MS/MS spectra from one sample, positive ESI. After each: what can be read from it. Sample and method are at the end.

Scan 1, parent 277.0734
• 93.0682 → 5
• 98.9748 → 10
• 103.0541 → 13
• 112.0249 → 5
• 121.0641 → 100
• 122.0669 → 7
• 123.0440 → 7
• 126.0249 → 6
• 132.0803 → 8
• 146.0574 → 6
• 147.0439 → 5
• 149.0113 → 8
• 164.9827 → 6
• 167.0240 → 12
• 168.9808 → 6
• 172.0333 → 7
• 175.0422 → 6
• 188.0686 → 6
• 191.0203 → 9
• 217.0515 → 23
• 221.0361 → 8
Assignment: Precursor loses C2H4O2 to 217.0515. By mass alone: 132.0803 C9H10N+, 103.0541 C8H7+. Elutes at 1.2 min.

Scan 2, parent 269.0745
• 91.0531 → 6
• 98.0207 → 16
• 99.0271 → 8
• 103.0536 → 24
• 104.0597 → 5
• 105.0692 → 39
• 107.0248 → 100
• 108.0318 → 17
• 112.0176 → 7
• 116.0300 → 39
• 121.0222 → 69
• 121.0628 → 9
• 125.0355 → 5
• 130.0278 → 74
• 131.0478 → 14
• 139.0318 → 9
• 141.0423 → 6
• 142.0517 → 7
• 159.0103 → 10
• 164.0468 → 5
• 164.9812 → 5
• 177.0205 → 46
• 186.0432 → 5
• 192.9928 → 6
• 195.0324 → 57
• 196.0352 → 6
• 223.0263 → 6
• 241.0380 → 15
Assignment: By mass alone: 103.0536 C8H7+. Elutes at 2.7 min.

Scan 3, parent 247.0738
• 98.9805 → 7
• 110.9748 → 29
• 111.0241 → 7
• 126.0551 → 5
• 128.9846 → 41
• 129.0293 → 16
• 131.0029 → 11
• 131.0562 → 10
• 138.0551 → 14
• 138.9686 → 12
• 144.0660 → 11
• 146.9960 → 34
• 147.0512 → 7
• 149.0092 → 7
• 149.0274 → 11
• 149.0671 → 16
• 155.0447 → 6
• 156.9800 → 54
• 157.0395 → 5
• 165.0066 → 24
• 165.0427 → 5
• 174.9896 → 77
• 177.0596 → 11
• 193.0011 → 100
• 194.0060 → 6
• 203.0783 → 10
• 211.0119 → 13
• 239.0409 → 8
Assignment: By mass alone: 138.0551 C7H8NO2+, 126.0551 C6H8NO2+. Elutes at 0.4 min.

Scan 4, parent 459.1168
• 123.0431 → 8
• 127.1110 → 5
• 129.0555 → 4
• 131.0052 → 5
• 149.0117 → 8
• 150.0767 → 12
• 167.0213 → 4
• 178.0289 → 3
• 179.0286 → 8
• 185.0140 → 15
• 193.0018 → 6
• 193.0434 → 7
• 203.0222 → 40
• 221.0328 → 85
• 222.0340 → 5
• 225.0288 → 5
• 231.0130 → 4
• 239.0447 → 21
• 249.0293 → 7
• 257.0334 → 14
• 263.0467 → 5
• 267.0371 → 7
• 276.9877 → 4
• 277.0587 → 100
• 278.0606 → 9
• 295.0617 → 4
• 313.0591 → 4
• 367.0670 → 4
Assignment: Candidate ion formulas, none certain: C17H23N4O9S+, score 0.19. Elutes at 1.7 min.

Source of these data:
Organism or sample type: Malus domestica
Instrument: maXis
Sample: strain: Fuji; material: apple cider; extract: ethanol-water (9:1); method: maXis Impact HD, C18, positive
Accession: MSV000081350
